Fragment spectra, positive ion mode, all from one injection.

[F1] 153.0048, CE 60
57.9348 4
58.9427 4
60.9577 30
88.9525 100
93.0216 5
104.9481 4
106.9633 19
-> Reads as inorganic or metal-containing ion. Confidence 0.80. The spectrum may be mixed. Retention 12.4 min.

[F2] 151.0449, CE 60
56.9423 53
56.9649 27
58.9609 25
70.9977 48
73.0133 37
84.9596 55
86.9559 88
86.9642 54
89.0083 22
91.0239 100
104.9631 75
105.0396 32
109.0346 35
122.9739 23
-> Precursor loses C2H2O to 109.0346, CH2O2 to 105.0396, C2H4O2 to 91.0239. The spectrum may be mixed. Retention 12.5 min.

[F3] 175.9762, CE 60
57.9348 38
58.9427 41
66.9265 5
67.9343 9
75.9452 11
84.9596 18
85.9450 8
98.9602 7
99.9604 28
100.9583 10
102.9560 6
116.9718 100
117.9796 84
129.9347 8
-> Reads as inorganic or metal-containing ion. Confidence 0.80. The spectrum may be mixed. Retention 13.2 min.

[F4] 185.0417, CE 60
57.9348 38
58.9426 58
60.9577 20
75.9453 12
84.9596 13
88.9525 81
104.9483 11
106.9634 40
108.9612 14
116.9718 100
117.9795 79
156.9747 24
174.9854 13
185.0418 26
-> Reads as inorganic or metal-containing ion. Confidence 0.80. The spectrum may be mixed. Retention 13.3 min.

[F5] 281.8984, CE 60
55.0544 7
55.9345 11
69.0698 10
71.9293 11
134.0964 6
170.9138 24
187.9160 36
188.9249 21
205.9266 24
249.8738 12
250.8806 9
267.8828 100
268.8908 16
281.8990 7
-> Reads as inorganic or metal-containing ion. Confidence 0.80. Retention 13.4 min.

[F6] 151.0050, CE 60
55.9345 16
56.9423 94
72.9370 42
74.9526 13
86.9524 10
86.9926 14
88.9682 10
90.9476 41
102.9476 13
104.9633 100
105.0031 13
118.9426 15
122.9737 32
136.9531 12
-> Reads as inorganic or metal-containing ion. Confidence 0.80. The spectrum may be mixed. Retention 13.6 min.

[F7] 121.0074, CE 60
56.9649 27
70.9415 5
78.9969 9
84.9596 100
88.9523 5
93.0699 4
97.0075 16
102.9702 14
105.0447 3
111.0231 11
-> Reads as calcium adduct ion (CaC4H5N2+). Confidence 0.91. The spectrum may be mixed. Retention 13.8 min.

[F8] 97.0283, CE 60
53.0023 4 "C3HO+ (loss of C2H4O)"
55.9345 3
60.9865 3
69.0334 49 "C4H5O+ (loss of CO)"
70.0287 3
71.0127 8 "C3H3O2+ (loss of C2H2)"
78.9969 6
79.0544 2
97.0284 100 "C5H5O2+ precursor"
-> Ion C5H5O2+, likely [M+H]+ of C5H4O2; structure open. Confidence 0.85. Retention 14.0 min.
Structure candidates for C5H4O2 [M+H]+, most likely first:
  4-Pyrone, O=c1ccocc1: 0.14
  2,5-dioxabicyclo[4.1.0]hepta-1(6),3-diene, C1=COC2=C(C2)O1: 0.05
  not listed: 0.81

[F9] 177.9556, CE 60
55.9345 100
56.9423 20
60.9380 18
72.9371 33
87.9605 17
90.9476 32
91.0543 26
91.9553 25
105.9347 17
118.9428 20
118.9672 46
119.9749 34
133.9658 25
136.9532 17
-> Reads as inorganic or metal-containing ion. Confidence 0.80. The spectrum may be mixed. Retention 14.6 min.

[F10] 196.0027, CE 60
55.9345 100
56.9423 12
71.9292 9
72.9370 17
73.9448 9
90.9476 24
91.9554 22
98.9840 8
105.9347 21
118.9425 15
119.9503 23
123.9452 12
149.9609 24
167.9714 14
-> Reads as inorganic or metal-containing ion. Confidence 0.80. Retention 14.6 min.

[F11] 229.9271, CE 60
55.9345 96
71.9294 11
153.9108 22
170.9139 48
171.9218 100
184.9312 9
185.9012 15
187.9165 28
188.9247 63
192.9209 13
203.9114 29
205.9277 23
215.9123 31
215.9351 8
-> Reads as inorganic or metal-containing ion. Confidence 0.80. Retention 14.9 min.

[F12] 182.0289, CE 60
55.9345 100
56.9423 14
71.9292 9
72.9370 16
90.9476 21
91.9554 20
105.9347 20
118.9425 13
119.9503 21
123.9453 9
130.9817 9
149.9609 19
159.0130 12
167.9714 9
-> Reads as inorganic or metal-containing ion. Confidence 0.80. The spectrum may be mixed. Retention 14.9 min.

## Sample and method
Sample origin: Quercus ilex
Acquired on: Thermo Q Exactive Orbitrap
Treatment: combined stress (P. cinnamomi inoculation plus drought)
Method: positive mode
Time: day 12
Material: leaf
This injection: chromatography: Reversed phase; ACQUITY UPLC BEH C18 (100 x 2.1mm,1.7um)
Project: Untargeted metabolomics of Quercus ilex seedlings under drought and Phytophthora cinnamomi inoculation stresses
